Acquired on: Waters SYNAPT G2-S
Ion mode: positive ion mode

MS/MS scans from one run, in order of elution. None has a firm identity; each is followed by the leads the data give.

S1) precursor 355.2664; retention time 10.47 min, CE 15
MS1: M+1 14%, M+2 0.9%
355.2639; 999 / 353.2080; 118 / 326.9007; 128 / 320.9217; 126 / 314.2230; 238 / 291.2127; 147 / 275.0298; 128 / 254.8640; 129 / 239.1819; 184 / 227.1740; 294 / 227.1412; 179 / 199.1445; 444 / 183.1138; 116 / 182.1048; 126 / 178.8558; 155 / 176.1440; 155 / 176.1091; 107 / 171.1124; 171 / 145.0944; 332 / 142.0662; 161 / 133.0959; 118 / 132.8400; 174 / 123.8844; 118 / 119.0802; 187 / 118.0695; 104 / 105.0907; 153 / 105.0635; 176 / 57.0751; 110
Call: Not annotated.

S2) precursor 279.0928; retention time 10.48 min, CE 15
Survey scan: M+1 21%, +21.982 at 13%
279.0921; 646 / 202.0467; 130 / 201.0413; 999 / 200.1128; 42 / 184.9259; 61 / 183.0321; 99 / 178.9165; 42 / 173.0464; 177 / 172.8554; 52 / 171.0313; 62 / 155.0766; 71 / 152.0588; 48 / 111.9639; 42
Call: Composition C18H16OP+; not identified further. This scan alone may not settle the call. Some main peaks are unassigned, so the spectrum may be mixed.

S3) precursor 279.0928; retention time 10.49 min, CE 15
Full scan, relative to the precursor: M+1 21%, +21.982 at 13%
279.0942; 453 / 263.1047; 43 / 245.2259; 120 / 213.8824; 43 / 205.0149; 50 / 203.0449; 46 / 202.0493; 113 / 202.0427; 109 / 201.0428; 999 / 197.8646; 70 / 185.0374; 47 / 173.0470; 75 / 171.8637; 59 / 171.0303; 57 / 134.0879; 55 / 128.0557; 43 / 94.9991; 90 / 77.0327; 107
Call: Composition C18H16OP+; not identified further. Some main peaks are unassigned, so the spectrum may be mixed.

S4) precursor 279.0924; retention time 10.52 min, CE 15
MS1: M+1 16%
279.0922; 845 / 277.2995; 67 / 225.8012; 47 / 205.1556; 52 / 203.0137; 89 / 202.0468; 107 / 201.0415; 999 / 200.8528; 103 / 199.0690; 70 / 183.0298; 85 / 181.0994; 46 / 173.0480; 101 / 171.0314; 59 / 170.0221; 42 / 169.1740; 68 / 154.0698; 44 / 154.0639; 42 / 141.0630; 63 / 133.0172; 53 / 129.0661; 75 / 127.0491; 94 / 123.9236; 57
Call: Composition C18H16OP+; not identified further. Some main peaks are unassigned, so the spectrum may be mixed.

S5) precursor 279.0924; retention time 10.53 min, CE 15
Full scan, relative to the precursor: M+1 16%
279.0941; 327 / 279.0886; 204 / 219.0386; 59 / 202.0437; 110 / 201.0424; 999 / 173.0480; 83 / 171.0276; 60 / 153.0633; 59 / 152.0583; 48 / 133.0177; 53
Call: [M+H]+ of C18H15OP; best candidate, uncertain: Triphenylphosphine oxide, O=P(c1ccccc1)(c1ccccc1)c1ccccc1. Some main peaks are unassigned, so the spectrum may be mixed.

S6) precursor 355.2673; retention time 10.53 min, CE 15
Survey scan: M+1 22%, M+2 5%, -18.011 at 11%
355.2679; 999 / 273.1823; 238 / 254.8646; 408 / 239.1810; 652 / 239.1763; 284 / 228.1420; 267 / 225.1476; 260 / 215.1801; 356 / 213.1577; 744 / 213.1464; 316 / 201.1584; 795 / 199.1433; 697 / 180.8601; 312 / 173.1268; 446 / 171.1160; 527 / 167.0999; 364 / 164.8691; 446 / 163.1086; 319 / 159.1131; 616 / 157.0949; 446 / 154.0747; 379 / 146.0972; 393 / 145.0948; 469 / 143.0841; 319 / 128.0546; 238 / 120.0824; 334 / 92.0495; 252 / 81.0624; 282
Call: Best ion formula, uncertain: C18H35N4O3+. This spectrum alone may not be enough to confirm it. (p = 0.55).
Fragment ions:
  92.0495: C6H6N+
  143.0841: C11H11+
  145.0948: C6H13N2O2+
  146.0972: C10H12N+
  157.0949: C7H13N2O2+
  159.1131: C7H15N2O2+
  163.1086: C6H15N2O3+
  171.1160: C13H15+
  173.1268: C8H17N2O2+
  199.1433: C10H19N2O2+
  201.1584: C10H21N2O2+
  213.1464: C12H21O3+
  213.1577: C11H21N2O2+
  215.1801: C16H23+
  225.1476: C13H21O3+
  239.1763: C13H23N2O2+
  355.2679: C18H35N4O3+ (precursor)

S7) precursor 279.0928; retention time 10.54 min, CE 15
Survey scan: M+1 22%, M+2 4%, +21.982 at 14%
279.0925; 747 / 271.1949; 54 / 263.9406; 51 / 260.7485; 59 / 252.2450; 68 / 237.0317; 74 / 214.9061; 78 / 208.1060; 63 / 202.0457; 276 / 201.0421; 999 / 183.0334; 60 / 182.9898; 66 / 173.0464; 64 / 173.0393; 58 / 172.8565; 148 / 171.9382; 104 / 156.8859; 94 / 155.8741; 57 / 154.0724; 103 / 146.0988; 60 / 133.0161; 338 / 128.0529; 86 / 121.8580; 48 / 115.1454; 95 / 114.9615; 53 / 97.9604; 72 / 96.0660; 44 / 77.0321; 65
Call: Best ion formula, uncertain: C18H16OP+. Some main peaks are unassigned, so the spectrum may be mixed.

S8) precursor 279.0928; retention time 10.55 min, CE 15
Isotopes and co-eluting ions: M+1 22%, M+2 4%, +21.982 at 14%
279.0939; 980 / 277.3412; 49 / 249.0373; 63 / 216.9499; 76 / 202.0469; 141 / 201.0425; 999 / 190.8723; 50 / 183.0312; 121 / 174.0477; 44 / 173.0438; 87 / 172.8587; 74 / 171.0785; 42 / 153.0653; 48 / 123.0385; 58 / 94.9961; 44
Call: Composition C18H16OP+; not identified further. This scan alone may not settle the call. Some main peaks are unassigned, so the spectrum may be mixed.
